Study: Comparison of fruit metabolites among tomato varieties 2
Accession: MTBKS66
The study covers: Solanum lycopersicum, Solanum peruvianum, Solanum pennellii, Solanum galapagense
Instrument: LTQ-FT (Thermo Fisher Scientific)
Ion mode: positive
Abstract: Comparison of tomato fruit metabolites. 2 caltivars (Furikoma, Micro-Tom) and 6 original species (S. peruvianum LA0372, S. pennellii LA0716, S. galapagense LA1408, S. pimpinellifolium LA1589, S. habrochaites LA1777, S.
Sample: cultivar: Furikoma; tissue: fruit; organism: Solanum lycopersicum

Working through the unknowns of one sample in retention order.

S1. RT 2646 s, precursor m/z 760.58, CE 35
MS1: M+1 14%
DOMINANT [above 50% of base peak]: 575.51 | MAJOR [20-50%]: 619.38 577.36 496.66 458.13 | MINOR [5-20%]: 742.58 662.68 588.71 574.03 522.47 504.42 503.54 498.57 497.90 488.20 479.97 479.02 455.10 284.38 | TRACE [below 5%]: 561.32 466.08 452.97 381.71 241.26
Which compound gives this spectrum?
Best ion formula, uncertain: C42H83NO8P+. This scan alone may not settle the call.

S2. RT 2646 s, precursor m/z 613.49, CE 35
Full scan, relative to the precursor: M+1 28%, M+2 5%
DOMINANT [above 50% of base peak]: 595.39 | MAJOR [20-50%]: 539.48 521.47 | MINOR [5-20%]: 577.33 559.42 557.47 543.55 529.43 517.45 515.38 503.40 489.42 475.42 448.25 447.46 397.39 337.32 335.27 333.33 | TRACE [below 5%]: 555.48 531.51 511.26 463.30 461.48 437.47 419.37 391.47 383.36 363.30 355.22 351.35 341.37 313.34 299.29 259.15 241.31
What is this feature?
Best ion formula, uncertain: C39H65O5+. The call may need more than this one scan.

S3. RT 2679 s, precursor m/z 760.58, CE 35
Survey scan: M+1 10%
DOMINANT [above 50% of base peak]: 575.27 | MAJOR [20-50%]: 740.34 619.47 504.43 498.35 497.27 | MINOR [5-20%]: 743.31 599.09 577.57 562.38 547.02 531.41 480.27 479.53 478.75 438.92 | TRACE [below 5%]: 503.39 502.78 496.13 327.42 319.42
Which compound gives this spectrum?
Best ion formula, uncertain: C42H83NO8P+. This scan alone may not settle the call.

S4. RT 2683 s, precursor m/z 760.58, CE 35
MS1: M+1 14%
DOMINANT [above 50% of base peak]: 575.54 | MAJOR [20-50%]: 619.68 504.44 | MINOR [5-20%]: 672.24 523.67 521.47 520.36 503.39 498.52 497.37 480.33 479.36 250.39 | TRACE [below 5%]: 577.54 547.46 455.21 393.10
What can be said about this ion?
Best ion formula, uncertain: C42H83NO8P+. This scan alone may not settle the call. Confidence 0.80.

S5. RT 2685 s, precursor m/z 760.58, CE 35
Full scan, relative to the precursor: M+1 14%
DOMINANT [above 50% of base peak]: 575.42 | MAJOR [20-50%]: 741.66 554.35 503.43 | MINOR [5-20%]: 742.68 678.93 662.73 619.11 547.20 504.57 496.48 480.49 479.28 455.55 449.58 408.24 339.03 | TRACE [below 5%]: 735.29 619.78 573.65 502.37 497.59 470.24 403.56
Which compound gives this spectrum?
Best ion formula, uncertain: C42H83NO8P+. This scan alone may not settle the call.

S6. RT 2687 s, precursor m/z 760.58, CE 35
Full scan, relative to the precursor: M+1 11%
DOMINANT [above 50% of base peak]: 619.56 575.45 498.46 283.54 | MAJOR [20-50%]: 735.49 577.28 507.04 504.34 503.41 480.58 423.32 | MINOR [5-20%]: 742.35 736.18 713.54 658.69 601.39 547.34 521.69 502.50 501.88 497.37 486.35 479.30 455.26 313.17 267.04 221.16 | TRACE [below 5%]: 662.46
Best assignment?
Best ion formula, uncertain: C42H83NO8P+. This scan alone may not settle the call. Confidence 0.80.

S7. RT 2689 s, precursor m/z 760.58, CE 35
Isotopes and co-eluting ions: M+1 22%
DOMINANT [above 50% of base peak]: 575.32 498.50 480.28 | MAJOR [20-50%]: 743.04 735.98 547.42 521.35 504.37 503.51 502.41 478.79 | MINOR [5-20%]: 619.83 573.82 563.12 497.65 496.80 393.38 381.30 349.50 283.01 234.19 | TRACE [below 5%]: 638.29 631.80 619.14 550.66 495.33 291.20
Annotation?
Best ion formula, uncertain: C42H83NO8P+. This scan alone may not settle the call.

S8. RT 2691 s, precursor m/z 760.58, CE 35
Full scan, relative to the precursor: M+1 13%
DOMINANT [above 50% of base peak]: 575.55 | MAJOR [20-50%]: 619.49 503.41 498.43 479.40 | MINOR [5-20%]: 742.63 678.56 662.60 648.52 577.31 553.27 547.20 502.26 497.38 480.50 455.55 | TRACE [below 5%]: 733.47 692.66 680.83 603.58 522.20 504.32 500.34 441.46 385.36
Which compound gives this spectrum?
Best ion formula, uncertain: C42H83NO8P+. This scan alone may not settle the call. Confidence 0.80.

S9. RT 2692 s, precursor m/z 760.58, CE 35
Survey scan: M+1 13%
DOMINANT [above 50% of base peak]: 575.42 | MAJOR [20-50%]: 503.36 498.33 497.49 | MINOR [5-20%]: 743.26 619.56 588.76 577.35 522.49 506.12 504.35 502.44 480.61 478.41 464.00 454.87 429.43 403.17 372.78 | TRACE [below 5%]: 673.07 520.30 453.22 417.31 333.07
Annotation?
Best ion formula, uncertain: C42H83NO8P+. This scan alone may not settle the call.

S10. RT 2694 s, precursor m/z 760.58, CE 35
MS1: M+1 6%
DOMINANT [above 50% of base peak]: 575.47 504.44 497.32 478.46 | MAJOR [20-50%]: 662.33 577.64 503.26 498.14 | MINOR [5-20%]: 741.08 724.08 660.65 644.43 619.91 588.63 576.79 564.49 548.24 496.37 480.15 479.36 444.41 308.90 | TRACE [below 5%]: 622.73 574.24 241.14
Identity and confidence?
Best ion formula, uncertain: C42H83NO8P+. This scan alone may not settle the call. Confidence 0.80.

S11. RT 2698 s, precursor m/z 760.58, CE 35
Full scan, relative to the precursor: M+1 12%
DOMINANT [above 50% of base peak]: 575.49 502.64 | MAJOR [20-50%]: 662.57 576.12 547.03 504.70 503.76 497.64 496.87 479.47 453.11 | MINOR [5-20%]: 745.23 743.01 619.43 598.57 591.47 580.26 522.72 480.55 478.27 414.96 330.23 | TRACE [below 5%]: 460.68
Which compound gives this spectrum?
Best ion formula, uncertain: C42H83NO8P+. This scan alone may not settle the call.

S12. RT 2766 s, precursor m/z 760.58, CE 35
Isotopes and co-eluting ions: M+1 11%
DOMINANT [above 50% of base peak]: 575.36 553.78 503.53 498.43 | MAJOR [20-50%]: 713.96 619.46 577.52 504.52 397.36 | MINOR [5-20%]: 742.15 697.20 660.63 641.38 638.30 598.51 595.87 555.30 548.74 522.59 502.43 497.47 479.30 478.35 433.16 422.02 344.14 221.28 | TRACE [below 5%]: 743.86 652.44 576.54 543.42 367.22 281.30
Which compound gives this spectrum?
Best ion formula, uncertain: C42H83NO8P+. This scan alone may not settle the call.

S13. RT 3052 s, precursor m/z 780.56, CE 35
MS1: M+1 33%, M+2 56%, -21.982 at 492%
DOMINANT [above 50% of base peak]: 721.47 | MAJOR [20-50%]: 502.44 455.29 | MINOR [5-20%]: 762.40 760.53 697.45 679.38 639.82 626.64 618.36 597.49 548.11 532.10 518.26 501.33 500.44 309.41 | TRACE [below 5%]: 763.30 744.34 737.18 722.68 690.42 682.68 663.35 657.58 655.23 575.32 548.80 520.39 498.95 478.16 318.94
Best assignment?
Best ion formula, uncertain: C44H79NO8P+. The call may need more than this one scan.

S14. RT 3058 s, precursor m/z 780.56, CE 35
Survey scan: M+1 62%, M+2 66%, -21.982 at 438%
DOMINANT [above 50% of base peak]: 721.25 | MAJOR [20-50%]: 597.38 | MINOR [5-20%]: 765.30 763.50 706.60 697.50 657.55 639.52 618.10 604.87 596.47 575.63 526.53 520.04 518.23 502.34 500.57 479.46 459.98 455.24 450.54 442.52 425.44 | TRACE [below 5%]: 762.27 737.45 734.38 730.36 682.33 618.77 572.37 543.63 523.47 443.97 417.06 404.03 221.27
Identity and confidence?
Best ion formula, uncertain: C44H79NO8P+. The call may need more than this one scan.

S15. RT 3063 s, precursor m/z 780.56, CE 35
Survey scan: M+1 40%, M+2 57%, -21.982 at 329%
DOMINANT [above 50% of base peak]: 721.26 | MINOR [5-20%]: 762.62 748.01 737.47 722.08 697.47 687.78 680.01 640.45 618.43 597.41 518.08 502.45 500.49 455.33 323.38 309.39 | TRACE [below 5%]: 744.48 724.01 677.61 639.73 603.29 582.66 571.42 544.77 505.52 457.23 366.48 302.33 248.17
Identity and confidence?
Best ion formula, uncertain: C44H79NO8P+. The call may need more than this one scan.
